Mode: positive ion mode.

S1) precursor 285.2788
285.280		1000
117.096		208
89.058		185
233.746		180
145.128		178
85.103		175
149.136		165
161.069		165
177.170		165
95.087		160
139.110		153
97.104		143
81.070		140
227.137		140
Tentative composition C18H37O2+. Some main peaks are unassigned, so the spectrum may be mixed. Observed at 503 s.

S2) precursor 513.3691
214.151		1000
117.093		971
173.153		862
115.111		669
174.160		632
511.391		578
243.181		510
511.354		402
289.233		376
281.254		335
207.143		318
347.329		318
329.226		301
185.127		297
By mass alone: 174.160 C8H20N3O+. Observed at 505 s.

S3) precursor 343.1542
163.076		1000 C10H11O2+
105.034		250 C7H5O+
341.261		146
274.102		93
258.114		78
225.109		76
106.038		71
243.143		71
327.188		70
301.142		66 C18H21O4+ loss of C2H2O
302.138		66
327.181		63
228.195		61
164.078		55
[M+H]+ of C20H22O5; best candidate, uncertain: Di(propylene glycol) dibenzoate, CC(COCC(C)OC(=O)c1ccccc1)OC(=O)c1ccccc1. Confidence 0.54. Observed at 507 s.
Possible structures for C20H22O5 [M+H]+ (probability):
- Di(propylene glycol) dibenzoate, CC(COCC(C)OC(=O)c1ccccc1)OC(=O)c1ccccc1 54%
- 2-(2-benzoyloxypropoxy)propyl benzoate, CC(COC(=O)c1ccccc1)OCC(C)OC(=O)c1ccccc1 8%
- 3-(3-benzoyloxypropoxy)propyl benzoate, O=C(OCCCOCCCOC(=O)c1ccccc1)c1ccccc1 6%
- other 32%

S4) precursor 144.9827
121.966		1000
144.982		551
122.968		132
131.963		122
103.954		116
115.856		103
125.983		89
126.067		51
Likely inorganic or metal-containing ion. Confidence 0.80. Observed at 509 s.

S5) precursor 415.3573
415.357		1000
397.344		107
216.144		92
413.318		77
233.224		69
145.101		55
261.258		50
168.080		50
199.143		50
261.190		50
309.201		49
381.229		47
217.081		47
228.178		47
Tentative composition C28H47O2+. Observed at 509 s.

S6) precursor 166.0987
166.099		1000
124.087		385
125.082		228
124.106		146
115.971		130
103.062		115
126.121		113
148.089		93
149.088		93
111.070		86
Tentative composition C8H12N3O+. This scan alone may not settle the call. Observed at 510 s.

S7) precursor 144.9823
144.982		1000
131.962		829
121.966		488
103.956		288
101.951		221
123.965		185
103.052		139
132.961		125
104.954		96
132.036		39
Likely iron adduct ion: FeC3H7NO2+. Confidence 0.95. Observed at 510 s.

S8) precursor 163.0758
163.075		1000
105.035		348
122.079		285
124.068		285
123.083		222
Tentative composition C10H11O2+. This scan alone may not settle the call. Observed at 510 s.

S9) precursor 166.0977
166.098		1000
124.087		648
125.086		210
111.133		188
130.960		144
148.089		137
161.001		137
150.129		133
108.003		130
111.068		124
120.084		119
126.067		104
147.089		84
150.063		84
Ion formula C8H12N3O+; adduct and structure open. This scan alone may not settle the call. Observed at 511 s.

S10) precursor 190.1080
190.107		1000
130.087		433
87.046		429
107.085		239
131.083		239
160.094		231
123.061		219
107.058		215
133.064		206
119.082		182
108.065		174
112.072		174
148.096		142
Tentative composition C8H16NO4+. Observed at 512 s.

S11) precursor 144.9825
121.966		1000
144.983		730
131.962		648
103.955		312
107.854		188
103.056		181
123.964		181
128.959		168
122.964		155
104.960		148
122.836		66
Likely inorganic or metal-containing ion. Confidence 0.80. Observed at 513 s.

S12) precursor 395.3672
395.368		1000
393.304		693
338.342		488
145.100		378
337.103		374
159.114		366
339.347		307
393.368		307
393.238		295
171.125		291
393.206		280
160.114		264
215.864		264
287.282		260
Tentative composition C29H47+. This scan alone may not settle the call. Some main peaks are unassigned, so the spectrum may be mixed. Observed at 516 s.

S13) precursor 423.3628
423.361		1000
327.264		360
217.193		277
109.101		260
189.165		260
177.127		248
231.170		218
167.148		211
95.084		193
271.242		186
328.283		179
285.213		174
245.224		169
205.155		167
Tentative composition C30H47O+. This scan alone may not settle the call. Some main peaks are unassigned, so the spectrum may be mixed. Observed at 516 s.

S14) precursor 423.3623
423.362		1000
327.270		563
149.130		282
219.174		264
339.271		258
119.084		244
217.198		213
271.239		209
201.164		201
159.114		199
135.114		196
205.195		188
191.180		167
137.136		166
Tentative composition C30H47O+. Observed at 517 s.

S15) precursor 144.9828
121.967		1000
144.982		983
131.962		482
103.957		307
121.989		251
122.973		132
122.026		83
Likely iron adduct ion: FeC3H7NO2+. This scan alone may not settle the call. Confidence 0.93. Observed at 517 s.

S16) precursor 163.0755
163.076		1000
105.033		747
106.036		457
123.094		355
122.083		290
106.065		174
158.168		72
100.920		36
Ion C10H11O2+, likely [M+H]+ of C10H10O2; structure open. Observed at 519 s.

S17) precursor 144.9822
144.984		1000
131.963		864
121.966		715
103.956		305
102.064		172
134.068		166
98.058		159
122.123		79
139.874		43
Likely inorganic or metal-containing ion. Confidence 0.80. Observed at 519 s.

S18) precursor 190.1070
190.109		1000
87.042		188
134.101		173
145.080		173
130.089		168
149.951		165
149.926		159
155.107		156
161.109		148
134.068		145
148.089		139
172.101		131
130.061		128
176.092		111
Ion formula C8H16NO4+; adduct and structure open. This scan alone may not settle the call. Some main peaks are unassigned, so the spectrum may be mixed. Observed at 520 s.

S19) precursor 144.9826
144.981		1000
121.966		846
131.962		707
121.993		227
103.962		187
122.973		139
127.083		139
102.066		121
Likely iron adduct ion: FeC3H7NO2+. Confidence 0.95. Observed at 521 s.

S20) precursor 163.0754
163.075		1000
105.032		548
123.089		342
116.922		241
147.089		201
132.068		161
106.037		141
Ion C10H11O2+, likely [M+H]+ of C10H10O2; structure open. Observed at 523 s.

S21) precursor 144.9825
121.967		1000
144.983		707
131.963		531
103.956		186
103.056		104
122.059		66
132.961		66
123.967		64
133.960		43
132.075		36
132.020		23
Likely inorganic or metal-containing ion. Confidence 0.80. Observed at 527 s.

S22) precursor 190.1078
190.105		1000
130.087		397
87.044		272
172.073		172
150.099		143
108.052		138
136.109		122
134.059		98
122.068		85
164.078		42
Precursor loses C2H4O2 to 130.087. By mass alone: 130.087 C6H12NO2+, 87.044 C4H7O2+. Tentative formulas, best first: C8H16NO4+ 0.46. Observed at 531 s.

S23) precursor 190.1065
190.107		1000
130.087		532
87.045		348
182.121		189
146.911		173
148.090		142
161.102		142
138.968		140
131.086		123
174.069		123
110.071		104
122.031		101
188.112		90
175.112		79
Tentative composition C8H16NO4+. This scan alone may not settle the call. Observed at 532 s.

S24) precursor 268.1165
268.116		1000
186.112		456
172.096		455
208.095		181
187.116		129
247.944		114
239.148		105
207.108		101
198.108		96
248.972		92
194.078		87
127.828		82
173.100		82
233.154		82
Ion formula C11H19NNaO5+; adduct and structure open. This scan alone may not settle the call. Observed at 538 s.

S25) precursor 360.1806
163.075		1000 C10H11O2+
105.034		219 C7H5O+
242.001		94
261.123		94
164.078		93
358.316		93
255.229		89
139.061		88 C4H11O5+
106.041		86
320.152		86 C17H22NO5+ loss of C3H4
135.002		81
190.899		76
241.148		76
227.113		75
Tentative composition C20H26NO5+. Confidence 0.54. Observed at 544 s.

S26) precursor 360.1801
163.076		1000 C10H11O2+
164.080		317
105.036		224
343.184		130
165.924		123
129.115		115
191.905		105
142.062		103
233.078		103
203.060		101
267.272		99
158.966		95
184.919		93
240.108		88
Ion formula C20H26NO5+; adduct and structure open. This scan alone may not settle the call. Confidence 0.93. Observed at 545 s.
Possible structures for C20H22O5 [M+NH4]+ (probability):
- Di(propylene glycol) dibenzoate, CC(COCC(C)OC(=O)c1ccccc1)OC(=O)c1ccccc1 30%
- 2-(2-benzoyloxypropoxy)propyl benzoate, CC(COC(=O)c1ccccc1)OCC(C)OC(=O)c1ccccc1 16%
- 3-(2-benzoyloxypropoxy)propyl benzoate, CC(COCCCOC(=O)c1ccccc1)OC(=O)c1ccccc1 11%
- other 43%

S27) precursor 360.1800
163.077		1000 C10H11O2+
105.032		382 C7H5O+
164.080		276
135.000		144
82.028		118 C4H4NO+
126.034		106
321.241		106
219.198		102
191.999		98
313.013		98
193.056		93
342.772		89
262.187		87
318.851		83
Ion formula C20H26NO5+; adduct and structure open. This scan alone may not settle the call. Confidence 0.92. Observed at 548 s.
Possible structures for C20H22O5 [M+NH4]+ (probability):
- Di(propylene glycol) dibenzoate, CC(COCC(C)OC(=O)c1ccccc1)OC(=O)c1ccccc1 30%
- 2-(2-benzoyloxypropoxy)propyl benzoate, CC(COC(=O)c1ccccc1)OCC(C)OC(=O)c1ccccc1 10%
- other 60%

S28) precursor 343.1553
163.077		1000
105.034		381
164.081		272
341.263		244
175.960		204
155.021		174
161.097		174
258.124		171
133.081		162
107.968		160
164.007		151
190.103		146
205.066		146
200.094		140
[M+H]+ of C20H22O5; probably Di(propylene glycol) dibenzoate, CC(COCC(C)OC(=O)c1ccccc1)OC(=O)c1ccccc1 or a near isomer. Some main peaks are unassigned, so the spectrum may be mixed. Observed at 549 s.

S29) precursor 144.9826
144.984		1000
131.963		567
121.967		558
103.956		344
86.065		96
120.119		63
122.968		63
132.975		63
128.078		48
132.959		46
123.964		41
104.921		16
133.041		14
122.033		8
Likely inorganic or metal-containing ion. Confidence 0.80. Observed at 560 s.

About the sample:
Organism or sample type: Homo sapiens
Acquired on: maXis (Bruker Daltonics maXis series)
Preparation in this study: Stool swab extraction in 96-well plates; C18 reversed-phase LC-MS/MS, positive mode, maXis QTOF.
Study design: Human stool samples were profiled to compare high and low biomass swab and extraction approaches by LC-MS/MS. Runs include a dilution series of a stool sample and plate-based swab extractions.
Material: human stool
Study: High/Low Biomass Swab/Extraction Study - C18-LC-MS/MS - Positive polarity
Tags: HighBiomass, LowBiomass
MassIVE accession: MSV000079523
